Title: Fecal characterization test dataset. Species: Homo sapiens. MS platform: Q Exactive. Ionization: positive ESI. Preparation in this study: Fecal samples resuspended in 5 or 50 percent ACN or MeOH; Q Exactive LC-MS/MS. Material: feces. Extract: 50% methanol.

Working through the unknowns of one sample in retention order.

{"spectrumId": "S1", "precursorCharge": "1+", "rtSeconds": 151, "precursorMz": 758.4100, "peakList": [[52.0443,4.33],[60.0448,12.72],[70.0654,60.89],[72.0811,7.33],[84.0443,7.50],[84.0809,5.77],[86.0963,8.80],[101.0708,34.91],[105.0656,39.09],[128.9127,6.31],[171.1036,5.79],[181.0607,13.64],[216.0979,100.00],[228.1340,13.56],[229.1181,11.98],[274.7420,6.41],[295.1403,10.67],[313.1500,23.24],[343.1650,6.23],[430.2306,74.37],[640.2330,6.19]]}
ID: Small ions: 105.0656 C3H9N2O2+, 101.0708 C4H9N2O+, 86.0963 C5H12N+, 84.0809 C5H10N+, 84.0443 C4H6NO+, 72.0811 C4H10N+, 70.0654 C4H8N+, 60.0448 C2H6NO+.

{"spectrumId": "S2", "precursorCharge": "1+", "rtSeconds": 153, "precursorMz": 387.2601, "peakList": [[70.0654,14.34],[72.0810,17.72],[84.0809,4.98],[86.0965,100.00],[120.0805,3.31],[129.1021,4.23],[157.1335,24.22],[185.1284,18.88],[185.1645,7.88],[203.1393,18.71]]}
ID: C18H35N4O5+; most likely C18H34N4O5 as [M+H]+. No structure assigned.
Possible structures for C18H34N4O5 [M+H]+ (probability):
- CCC(C)C(N)C(=O)NC(C)C(=O)NC(C)C(=O)NC(C(=O)O)C(C)CC (0.09)
- CCC(C)C(NC(=O)C(NC(=O)C(C)NC(=O)C(C)N)C(C)CC)C(=O)O (0.06)
- CCC(C)C(NC(=O)C(C)NC(=O)C(C)NC(=O)C(N)CC(C)C)C(=O)O (in silico) (0.03)
- not listed (0.82)

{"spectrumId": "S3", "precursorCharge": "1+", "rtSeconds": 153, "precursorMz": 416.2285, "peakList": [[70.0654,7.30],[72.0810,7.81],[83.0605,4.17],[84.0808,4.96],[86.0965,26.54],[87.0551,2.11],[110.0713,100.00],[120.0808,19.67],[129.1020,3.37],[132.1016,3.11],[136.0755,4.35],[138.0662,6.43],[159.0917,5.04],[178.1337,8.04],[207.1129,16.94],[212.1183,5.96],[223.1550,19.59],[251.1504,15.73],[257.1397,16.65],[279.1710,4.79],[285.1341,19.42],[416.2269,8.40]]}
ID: [M+H]+ of C21H29N5O4; a weak lead is CC(C)CC(NC(=O)C(N)Cc1cnc[nH]1)C(=O)NC(Cc1ccccc1)C(=O)O or something close to it.

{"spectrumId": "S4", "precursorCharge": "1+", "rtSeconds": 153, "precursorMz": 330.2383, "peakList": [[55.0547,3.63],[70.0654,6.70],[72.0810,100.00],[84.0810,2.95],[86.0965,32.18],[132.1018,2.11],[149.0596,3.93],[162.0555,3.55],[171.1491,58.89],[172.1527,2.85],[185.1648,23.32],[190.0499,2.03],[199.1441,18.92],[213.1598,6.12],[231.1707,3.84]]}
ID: Fragment formulas: 171.1491 C9H19N2O+, 72.0810 C4H10N+. C16H32N3O4+; most likely C16H31N3O4 as [M+H]+. No structure assigned.
Possible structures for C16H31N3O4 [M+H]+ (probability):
- Val-Val-Leu, CC(C)CC(NC(=O)C(NC(=O)C(N)C(C)C)C(C)C)C(=O)O (0.29)
- Val-Val-Ile, CCC(C)C(NC(=O)C(NC(=O)C(N)C(C)C)C(C)C)C(=O)O (0.18)
- not listed (0.53)

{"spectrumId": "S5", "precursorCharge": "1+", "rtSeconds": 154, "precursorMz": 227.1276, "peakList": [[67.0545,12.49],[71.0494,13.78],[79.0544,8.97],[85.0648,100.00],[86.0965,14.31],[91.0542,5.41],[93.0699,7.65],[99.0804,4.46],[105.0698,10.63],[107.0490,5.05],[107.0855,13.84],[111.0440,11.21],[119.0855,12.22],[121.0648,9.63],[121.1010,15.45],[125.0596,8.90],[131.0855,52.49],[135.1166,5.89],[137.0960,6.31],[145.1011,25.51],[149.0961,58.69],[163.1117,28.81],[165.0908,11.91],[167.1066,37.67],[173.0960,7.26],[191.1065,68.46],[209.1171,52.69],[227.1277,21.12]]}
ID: Precursor loses H2O to 209.1171, 2 H2O to 191.1065, C2H4O2 to 167.1066, CH2O2 + H2O to 163.1117. Small ions: 163.1117 C11H15O+, 149.0961 C10H13O+, 121.1010 C9H13+, 107.0855 C8H11+, 86.0965 C5H12N+, 85.0648 C5H9O+, 71.0494 C4H7O+, 67.0545 C5H7+.

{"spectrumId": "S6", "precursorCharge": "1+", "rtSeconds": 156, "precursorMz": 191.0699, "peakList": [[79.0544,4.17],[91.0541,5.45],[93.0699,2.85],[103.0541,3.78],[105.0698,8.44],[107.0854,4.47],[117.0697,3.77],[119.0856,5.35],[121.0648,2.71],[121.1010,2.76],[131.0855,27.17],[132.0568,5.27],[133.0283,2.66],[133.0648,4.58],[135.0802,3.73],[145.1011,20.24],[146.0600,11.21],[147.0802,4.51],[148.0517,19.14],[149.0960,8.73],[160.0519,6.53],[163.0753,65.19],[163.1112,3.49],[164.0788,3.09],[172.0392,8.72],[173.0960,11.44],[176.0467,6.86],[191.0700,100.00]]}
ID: Precursor loses CO to 163.0753, C3H2O3 to 105.0698. Assigned ions: 163.0753 C10H11O2+, 105.0698 C8H9+. [M+H-H2O]+ of C11H12O4; a weak lead is 3,4-Dimethoxycinnamic acid, COc1ccc(C=CC(=O)O)cc1OC or something close to it.
Possible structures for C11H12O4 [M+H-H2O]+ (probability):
- 3,4-Dimethoxycinnamic acid, COc1ccc(C=CC(=O)O)cc1OC (0.44)
- 3,5-Dimethoxycinnamic acid, COc1cc(C=CC(=O)O)cc(OC)c1 (0.03)
- not listed (0.53)

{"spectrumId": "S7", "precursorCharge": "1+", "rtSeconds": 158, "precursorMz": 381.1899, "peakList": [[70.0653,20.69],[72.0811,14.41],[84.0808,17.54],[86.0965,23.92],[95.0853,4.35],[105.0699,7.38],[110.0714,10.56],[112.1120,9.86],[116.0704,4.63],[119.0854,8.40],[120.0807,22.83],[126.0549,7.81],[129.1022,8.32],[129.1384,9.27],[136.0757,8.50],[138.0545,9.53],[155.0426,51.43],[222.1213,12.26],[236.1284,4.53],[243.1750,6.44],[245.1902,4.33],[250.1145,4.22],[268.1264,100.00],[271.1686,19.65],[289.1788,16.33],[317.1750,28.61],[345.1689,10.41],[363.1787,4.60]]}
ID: Precursor loses 2 H2O to 345.1689, CH2O2 + H2O to 317.1750. Small ions: 129.1384 C7H17N2+, 120.0807 C8H10N+, 112.1120 C7H14N+, 110.0714 C5H8N3+, 86.0965 C5H12N+, 84.0808 C5H10N+, 72.0811 C4H10N+, 70.0653 C4H8N+.

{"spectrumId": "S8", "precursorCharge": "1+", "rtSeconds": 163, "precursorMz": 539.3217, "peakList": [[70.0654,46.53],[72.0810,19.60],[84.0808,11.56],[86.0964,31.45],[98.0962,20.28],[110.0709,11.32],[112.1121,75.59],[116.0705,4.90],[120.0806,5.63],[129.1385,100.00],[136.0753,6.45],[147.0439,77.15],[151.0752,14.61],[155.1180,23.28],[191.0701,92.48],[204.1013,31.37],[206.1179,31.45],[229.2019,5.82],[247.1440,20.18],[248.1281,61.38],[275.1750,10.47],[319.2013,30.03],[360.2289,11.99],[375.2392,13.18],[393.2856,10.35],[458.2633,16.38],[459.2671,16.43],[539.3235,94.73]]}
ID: Main product ions: 191.0701 C11H11O3+, 147.0439 C9H7O2+, 129.1385 C7H17N2+, 112.1121 C7H14N+. C30H43N4O5+; most likely C30H42N4O5 as [M+H]+. No structure assigned.
Possible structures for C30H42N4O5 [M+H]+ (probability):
- COc1ccc(C=CC(=O)N2CCCCNCCCNC(c3ccc(O)cc3)CC(=O)NCCC2)cc1OC (in silico) (0.11)
- not listed (0.89)

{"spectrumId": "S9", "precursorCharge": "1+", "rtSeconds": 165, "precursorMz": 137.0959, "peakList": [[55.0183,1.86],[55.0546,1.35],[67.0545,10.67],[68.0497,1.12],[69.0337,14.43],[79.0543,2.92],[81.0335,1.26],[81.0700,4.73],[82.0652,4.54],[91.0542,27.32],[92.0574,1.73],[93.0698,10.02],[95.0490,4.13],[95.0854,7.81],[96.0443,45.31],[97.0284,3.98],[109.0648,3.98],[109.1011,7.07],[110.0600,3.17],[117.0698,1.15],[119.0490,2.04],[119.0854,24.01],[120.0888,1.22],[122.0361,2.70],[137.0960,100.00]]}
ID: Precursor loses H2O to 119.0854, C2H2O to 95.0854, C2H6O to 91.0542, C5H8 to 69.0337. Assigned ions: 119.0854 C9H11+, 95.0854 C7H11+, 93.0698 C7H9+, 91.0542 C7H7+, 69.0337 C4H5O+, 67.0545 C5H7+. Ion formula C9H13O+; adduct and structure open.

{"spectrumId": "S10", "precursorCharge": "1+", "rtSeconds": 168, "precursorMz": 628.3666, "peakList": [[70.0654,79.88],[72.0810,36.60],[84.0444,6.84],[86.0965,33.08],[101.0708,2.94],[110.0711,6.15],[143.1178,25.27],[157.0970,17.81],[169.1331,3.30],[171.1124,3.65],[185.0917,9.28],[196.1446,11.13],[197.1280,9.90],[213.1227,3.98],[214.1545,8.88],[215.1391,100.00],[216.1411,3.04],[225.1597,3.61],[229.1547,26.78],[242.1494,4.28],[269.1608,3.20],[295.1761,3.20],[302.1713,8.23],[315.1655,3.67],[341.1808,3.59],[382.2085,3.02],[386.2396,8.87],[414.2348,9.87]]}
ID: Best ion formula, uncertain: C28H50N7O9+. Another ion of the same compound would help confirm this.

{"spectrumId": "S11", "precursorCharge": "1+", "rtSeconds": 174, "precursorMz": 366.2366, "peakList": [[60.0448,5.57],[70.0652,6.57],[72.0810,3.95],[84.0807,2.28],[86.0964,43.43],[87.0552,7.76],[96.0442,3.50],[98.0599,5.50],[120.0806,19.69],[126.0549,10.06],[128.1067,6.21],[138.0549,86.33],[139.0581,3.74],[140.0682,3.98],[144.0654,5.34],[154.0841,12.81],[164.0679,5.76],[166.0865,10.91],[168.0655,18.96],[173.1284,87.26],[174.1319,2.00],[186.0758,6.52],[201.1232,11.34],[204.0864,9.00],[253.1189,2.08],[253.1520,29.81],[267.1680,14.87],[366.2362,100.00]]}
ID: C17H33N3NaO4+; most likely C17H33N3O4 as [M+Na]+. No structure assigned. This scan alone may not settle the call.

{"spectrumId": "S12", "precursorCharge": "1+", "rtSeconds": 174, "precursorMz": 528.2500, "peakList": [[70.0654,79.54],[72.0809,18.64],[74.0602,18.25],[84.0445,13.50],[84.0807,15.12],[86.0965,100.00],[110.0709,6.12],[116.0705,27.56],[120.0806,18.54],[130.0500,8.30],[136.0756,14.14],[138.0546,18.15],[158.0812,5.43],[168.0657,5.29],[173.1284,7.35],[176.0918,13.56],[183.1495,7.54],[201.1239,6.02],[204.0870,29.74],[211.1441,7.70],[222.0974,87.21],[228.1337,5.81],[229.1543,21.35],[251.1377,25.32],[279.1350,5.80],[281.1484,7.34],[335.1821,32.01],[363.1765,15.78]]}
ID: Small ions: 138.0546 C7H8NO2+, 120.0806 C8H10N+, 116.0705 C5H10NO2+, 86.0965 C5H12N+, 84.0807 C5H10N+, 74.0602 C3H8NO+, 72.0809 C4H10N+, 70.0654 C4H8N+. Ranked ion formulas (unconfirmed): C19H38N5O12+ (score 0.31, explains 100%).

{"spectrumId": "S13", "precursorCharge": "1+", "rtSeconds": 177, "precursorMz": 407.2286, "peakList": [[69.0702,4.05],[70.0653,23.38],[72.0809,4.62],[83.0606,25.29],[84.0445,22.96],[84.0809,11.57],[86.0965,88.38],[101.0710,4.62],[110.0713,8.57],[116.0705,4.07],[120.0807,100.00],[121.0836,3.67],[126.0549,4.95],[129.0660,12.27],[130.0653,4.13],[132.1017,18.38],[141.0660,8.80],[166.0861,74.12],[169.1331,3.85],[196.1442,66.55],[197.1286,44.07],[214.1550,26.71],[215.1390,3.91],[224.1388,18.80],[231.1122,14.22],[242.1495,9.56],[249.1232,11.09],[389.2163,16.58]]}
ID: Peaks explained: 214.1550 C10H20N3O2+, 197.1286 C10H17N2O2+, 196.1442 C10H18N3O+, 166.0861 C9H12NO2+, 120.0807 C8H10N+, 86.0965 C5H12N+. [M+H]+ of C20H30N4O5; a weak lead is Gln-Leu-Phe, CC(C)CC(NC(=O)C(N)CCC(N)=O)C(=O)NC(Cc1ccccc1)C(=O)O or something close to it.
Possible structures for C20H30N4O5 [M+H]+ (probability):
- Gln-Leu-Phe, CC(C)CC(NC(=O)C(N)CCC(N)=O)C(=O)NC(Cc1ccccc1)C(=O)O (0.22)
- Gln-Ile-Phe, CCC(C)C(NC(=O)C(N)CCC(N)=O)C(=O)NC(Cc1ccccc1)C(=O)O (0.07)
- not listed (0.71)

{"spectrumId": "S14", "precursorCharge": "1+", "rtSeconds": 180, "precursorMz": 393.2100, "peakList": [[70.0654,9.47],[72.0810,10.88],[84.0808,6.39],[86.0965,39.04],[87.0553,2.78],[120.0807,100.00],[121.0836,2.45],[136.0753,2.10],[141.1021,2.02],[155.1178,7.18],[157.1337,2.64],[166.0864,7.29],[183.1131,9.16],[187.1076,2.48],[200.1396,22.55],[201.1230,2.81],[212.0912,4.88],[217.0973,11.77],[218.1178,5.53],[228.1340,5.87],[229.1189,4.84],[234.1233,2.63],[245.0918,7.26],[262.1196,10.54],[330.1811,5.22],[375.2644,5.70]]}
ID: Small ions: 155.1178 C8H15N2O+, 120.0807 C8H10N+, 86.0965 C5H12N+, 84.0808 C5H10N+, 72.0810 C4H10N+, 70.0654 C4H8N+.

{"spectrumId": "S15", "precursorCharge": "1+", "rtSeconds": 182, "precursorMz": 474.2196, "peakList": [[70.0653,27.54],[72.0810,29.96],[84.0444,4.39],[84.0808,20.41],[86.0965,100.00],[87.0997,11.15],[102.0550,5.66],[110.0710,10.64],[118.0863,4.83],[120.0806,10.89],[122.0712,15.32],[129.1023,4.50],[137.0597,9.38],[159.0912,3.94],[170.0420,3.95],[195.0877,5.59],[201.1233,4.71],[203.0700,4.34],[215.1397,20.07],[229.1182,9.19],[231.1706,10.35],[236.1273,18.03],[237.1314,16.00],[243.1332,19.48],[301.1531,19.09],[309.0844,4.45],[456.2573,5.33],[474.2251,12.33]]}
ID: C22H33N3NaO7+; most likely C22H33N3O7 as [M+Na]+. No structure assigned. This scan alone may not settle the call.
Possible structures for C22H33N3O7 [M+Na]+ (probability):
- CC(C)CC(NC(=O)C(NC(=O)C(C)O)C(C)O)C(=O)NC(Cc1ccccc1)C(=O)O (in silico) (0.08)
- CCC(C)C(NC(=O)C(NC(=O)C(C)O)C(C)O)C(=O)NC(Cc1ccccc1)C(=O)O (in silico) (0.03)
- not listed (0.89)
